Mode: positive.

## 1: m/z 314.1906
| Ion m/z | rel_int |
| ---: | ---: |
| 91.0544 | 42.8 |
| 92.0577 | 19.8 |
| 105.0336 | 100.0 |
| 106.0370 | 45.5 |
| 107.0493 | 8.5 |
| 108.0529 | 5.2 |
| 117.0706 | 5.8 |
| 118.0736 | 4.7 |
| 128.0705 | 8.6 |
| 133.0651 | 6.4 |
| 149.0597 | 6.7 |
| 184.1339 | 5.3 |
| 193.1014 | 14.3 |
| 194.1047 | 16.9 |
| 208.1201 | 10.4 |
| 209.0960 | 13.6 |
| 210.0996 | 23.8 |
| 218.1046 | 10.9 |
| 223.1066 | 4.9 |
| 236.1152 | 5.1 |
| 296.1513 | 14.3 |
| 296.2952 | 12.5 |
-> Ion formula probably C23H24N+. This ion alone may not settle the call. Much of the strong signal is not assigned to this ion. RT = 17.4 min

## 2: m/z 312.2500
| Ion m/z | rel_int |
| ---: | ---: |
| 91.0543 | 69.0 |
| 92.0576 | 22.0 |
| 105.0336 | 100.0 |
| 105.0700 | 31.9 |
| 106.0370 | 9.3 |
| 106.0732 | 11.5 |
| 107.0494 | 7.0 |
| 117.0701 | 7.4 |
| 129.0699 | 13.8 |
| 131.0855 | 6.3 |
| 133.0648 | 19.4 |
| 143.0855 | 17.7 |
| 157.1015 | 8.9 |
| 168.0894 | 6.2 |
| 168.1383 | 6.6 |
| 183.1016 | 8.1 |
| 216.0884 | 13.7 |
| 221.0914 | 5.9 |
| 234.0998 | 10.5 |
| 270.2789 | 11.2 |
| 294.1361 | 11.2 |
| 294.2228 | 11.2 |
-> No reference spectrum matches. Formula: undetermined. By mass alone: 107.0494 C7H7O+, 105.0700 C8H9+, 91.0543 C7H7+. Often a marker: 91.0543 (benzyl or tropylium); isomers are possible. RT = 17.4 min

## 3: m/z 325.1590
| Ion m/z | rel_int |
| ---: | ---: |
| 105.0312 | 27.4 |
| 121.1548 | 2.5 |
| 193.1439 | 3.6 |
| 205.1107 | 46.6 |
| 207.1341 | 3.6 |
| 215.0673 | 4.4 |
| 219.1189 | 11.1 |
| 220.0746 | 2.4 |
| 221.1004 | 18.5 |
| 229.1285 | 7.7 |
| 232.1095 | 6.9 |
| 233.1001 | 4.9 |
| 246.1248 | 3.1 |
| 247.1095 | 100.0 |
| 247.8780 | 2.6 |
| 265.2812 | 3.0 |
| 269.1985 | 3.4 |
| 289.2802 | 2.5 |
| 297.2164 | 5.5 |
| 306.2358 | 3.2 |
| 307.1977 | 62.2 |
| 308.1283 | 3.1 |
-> Ion formula C24H21O+; adduct and structure open. A better scan would help confirm this. RT = 17.5 min

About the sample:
Organism or sample type: Homo sapiens
Mass spectrometer: LTQ Orbitrap Velos
Material: primary human airway epithelial cells
Treatment: icMERS-CoV infection
Time: 36 h
Extract: MPLEx chloroform/methanol, lipid phase
Method: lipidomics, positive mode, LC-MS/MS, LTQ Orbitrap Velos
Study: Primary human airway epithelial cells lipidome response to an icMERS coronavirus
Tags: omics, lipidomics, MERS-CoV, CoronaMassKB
